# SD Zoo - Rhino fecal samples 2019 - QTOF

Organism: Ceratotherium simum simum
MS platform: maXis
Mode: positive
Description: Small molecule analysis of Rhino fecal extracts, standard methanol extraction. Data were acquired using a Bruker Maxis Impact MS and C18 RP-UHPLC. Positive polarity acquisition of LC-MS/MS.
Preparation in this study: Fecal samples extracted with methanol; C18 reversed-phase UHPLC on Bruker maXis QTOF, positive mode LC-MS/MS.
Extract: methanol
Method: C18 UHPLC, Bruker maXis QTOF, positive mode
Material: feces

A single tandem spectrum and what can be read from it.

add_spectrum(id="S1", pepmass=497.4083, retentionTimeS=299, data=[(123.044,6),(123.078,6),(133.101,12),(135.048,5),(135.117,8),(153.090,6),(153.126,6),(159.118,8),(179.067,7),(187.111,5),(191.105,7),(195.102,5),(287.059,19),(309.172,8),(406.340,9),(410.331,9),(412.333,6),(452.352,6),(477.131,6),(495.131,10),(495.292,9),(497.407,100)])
Neutral losses: C2H7N to 452.352. Fragments with one fitting formula: 159.118 C12H15+, 135.117 C10H15+, 133.101 C10H13+. No confident formula. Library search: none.
